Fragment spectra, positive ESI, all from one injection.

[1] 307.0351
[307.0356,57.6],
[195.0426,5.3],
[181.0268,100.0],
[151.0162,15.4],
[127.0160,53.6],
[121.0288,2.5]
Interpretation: Ion formula probably C7H17O9P2+. Another ion of the same compound would help confirm this. Observed at 2.2 min.
Annotated peaks: 127.0160 C2H8O4P+ | 151.0162 C4H8O4P+ | 181.0268 C5H10O5P+ | 195.0426 C6H12O5P+ | 307.0356 precursor

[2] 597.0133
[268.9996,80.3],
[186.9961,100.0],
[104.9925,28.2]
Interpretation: Reads as salt cluster ion (C14H21O14Na8+). Observed at 2.7 min.

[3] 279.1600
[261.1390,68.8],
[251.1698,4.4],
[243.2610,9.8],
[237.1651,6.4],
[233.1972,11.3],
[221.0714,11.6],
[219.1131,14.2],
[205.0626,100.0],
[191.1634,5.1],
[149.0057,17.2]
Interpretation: The ion is C16H23O4+. This scan alone may not settle the call. Much of the strong signal is not assigned to this ion. Observed at 1.8 min.

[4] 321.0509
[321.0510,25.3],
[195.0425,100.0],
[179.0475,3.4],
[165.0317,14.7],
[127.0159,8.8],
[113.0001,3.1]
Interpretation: Candidate ion formulas, none certain: C8H19O9P2+ (score 0.76, explains 100%); C14H15ClNaO5+ (score 0.14, explains 100%). If right, neutral C8H18O9P2, [M+H]+. If C8H19O9P2+: assigned ions: 195.0425 C6H12O5P+, 165.0317 C5H10O4P+, 127.0159 C2H8O4P+. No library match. Observed at 2.4 min.

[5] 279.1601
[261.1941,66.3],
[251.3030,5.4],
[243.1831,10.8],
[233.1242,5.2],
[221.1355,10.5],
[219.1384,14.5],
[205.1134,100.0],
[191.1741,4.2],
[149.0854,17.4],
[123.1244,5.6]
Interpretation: The ion is C16H23O4+. This scan alone may not settle the call. Much of the strong signal is not assigned to this ion. Observed at 2.0 min.

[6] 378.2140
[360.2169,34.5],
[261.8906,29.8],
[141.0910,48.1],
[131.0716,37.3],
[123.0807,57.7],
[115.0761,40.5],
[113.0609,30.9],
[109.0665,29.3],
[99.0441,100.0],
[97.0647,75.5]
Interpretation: Ion formula probably C17H32NO8+. This scan alone may not settle the call. Observed at 0.7 min.
Annotated peaks: 97.0647 C6H9O+ | 99.0441 C5H7O2+ | 115.0761 C6H11O2+ | 123.0807 C8H11O+ | 141.0910 C8H13O2+

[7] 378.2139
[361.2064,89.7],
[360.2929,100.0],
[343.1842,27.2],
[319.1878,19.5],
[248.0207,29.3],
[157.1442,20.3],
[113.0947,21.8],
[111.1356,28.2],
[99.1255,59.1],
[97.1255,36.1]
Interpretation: Ion formula probably C17H32NO8+. This scan alone may not settle the call. Observed at 1.5 min.

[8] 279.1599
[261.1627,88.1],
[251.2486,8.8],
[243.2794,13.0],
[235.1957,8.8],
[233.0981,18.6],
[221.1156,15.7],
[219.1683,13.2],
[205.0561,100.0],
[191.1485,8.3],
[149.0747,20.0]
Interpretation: The ion is C16H23O4+. This scan alone may not settle the call. Much of the strong signal is not assigned to this ion. Observed at 1.4 min.

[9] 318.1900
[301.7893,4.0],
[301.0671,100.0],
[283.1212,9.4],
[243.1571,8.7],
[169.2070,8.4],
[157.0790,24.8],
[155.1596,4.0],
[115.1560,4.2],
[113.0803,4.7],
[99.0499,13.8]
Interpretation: The ion is C15H28NO6+. This scan alone may not settle the call. Much of the strong signal is not assigned to this ion. Observed at 1.6 min.

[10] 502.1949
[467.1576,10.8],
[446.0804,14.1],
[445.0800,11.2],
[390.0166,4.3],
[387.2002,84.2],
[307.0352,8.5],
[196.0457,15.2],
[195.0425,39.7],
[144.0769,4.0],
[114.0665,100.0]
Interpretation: Ion formula probably C26H29N3NaO6+. Another ion of the same compound would help confirm this. Observed at 2.3 min.
Annotated peaks: 114.0665 C4H8N3O+ | 144.0769 C5H10N3O2+ | 195.0425 C11H8NaO2+

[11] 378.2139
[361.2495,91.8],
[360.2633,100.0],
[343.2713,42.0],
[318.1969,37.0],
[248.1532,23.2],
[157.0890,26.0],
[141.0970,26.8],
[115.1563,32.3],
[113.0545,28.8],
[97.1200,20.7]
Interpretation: Ion formula probably C17H32NO8+. This scan alone may not settle the call. Much of the strong signal is not assigned to this ion. Observed at 1.9 min.

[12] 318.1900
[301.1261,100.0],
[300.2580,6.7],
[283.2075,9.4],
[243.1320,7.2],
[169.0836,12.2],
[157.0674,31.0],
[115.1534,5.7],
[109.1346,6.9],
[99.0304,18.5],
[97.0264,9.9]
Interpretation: The ion is C15H28NO6+. This scan alone may not settle the call. Much of the strong signal is not assigned to this ion. Observed at 1.1 min.

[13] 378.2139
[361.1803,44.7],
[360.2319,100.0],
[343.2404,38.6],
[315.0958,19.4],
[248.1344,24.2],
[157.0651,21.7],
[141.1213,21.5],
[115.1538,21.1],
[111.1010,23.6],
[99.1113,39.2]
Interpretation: Ion formula probably C17H32NO8+. This scan alone may not settle the call. Observed at 0.6 min.

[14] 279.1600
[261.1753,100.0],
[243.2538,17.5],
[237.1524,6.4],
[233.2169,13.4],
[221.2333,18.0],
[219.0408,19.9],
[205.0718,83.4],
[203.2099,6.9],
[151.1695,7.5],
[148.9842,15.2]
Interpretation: The ion is C16H23O4+. This scan alone may not settle the call. Much of the strong signal is not assigned to this ion. Observed at 1.2 min.

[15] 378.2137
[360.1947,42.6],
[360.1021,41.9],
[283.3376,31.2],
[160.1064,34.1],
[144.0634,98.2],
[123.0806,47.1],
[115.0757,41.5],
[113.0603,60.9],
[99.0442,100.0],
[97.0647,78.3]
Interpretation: Ion formula probably C17H32NO8+. This scan alone may not settle the call. Observed at 2.2 min.
Annotated peaks: 97.0647 C6H9O+ | 99.0442 C5H7O2+ | 113.0603 C6H9O2+ | 115.0757 C6H11O2+ | 123.0806 C8H11O+

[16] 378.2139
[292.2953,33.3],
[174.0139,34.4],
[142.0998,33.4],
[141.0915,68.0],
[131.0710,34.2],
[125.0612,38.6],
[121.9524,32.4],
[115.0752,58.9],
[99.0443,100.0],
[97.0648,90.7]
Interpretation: Ion formula probably C17H32NO8+. This scan alone may not settle the call. Observed at 1.5 min.
Annotated peaks: 97.0648 C6H9O+ | 99.0443 C5H7O2+ | 115.0752 C6H11O2+ | 131.0710 C6H11O3+ | 141.0915 C8H13O2+

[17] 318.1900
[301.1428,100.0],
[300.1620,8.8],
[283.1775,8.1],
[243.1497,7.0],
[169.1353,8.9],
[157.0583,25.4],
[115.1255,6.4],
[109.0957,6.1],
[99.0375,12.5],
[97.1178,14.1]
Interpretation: The ion is C15H28NO6+. This scan alone may not settle the call. Much of the strong signal is not assigned to this ion. Observed at 2.0 min.

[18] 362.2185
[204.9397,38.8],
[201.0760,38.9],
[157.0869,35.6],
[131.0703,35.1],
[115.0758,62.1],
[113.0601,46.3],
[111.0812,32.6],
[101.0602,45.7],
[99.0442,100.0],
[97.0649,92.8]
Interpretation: Small ions: 157.0869 C8H13O3+, 115.0758 C6H11O2+, 113.0601 C6H9O2+, 111.0812 C7H11O+, 101.0602 C5H9O2+, 99.0442 C5H7O2+, 97.0649 C6H9O+. Candidate ion formulas, none certain: C17H32NO7+ (score 0.43, explains 64%). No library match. Observed at 2.0 min.

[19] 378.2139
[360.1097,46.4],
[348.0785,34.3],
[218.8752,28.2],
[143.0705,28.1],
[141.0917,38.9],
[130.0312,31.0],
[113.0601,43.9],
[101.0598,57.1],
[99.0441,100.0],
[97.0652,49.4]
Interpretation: Ion formula probably C17H32NO8+. This scan alone may not settle the call. Observed at 0.5 min.
Annotated peaks: 97.0652 C6H9O+ | 99.0441 C5H7O2+ | 101.0598 C5H9O2+ | 113.0601 C6H9O2+ | 141.0917 C8H13O2+ | 143.0705 C7H11O3+

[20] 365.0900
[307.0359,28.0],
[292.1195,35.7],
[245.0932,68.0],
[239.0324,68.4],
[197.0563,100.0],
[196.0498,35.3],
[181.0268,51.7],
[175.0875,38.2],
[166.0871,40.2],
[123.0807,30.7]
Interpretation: Small ions: 166.0871 C9H12NO2+, 123.0807 C8H11O+. Formula: undetermined. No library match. Observed at 2.2 min.

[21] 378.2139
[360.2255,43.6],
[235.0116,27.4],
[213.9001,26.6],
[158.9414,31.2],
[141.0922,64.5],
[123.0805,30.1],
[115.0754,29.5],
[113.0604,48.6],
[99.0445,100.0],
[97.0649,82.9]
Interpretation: Ion formula probably C17H32NO8+. This scan alone may not settle the call. Observed at 1.3 min.
Annotated peaks: 97.0649 C6H9O+ | 99.0445 C5H7O2+ | 113.0604 C6H9O2+ | 115.0754 C6H11O2+ | 123.0805 C8H11O+ | 141.0922 C8H13O2+

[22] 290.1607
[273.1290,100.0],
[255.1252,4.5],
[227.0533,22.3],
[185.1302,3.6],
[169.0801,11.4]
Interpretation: The ion is C13H24NO6+. This scan alone may not settle the call. Much of the strong signal is not assigned to this ion. Observed at 1.4 min.

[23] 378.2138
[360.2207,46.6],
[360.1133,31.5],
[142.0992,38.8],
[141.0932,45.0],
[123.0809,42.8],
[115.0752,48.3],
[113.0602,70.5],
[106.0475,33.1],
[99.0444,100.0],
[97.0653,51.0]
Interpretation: Ion formula probably C18H28N5O4+. This scan alone may not settle the call. Observed at 1.7 min.
Annotated peaks: 97.0653 C6H9O+ | 99.0444 C5H7O2+ | 113.0602 C6H9O2+ | 115.0752 C6H11O2+ | 123.0809 C8H11O+

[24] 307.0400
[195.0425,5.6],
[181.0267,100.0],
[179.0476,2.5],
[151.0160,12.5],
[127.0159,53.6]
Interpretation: Candidate ion formulas, none certain: C16H12NaO3S+ (score 0.10, explains 100%). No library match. Observed at 2.4 min.

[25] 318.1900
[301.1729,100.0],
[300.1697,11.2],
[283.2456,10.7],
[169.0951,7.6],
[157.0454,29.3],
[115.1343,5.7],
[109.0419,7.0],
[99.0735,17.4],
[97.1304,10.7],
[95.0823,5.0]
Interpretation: The ion is C15H28NO6+. This scan alone may not settle the call. Much of the strong signal is not assigned to this ion. Observed at 1.3 min.

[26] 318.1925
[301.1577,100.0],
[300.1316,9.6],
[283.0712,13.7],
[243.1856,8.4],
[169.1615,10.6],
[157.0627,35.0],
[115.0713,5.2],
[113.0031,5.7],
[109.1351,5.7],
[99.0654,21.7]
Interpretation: The ion is C15H28NO6+. This scan alone may not settle the call. Much of the strong signal is not assigned to this ion. Observed at 0.7 min.

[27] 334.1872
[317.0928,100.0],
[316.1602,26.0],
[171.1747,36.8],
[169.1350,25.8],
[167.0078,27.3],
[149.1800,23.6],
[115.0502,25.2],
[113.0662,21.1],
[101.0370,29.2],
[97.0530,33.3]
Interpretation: Ion formula probably C15H28NO7+. This scan alone may not settle the call. Much of the strong signal is not assigned to this ion. Observed at 1.9 min.

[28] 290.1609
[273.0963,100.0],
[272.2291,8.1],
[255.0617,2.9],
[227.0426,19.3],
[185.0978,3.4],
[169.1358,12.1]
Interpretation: The ion is C13H24NO6+. This scan alone may not settle the call. Much of the strong signal is not assigned to this ion. Observed at 1.9 min.

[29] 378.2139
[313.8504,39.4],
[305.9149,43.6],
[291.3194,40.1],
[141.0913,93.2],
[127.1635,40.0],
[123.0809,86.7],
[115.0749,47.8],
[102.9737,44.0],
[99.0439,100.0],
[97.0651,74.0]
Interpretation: Ion formula probably C17H32NO8+. This scan alone may not settle the call. Observed at 1.9 min.
Annotated peaks: 97.0651 C6H9O+ | 99.0439 C5H7O2+ | 115.0749 C6H11O2+ | 123.0809 C8H11O+ | 141.0913 C8H13O2+

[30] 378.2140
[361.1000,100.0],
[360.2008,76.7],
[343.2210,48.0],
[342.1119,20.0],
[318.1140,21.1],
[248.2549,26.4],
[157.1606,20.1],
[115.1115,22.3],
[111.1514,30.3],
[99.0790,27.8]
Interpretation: Ion formula probably C17H32NO8+. This scan alone may not settle the call. Observed at 0.8 min.

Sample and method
Sample origin: Homo sapiens
Mass spectrometer: LTQ Velos ETD
Sample: clinical group: reference population, no known metabolic disease; material: cerebrospinal fluid; method: LC-MS/MS lipidomics, positive mode
Project: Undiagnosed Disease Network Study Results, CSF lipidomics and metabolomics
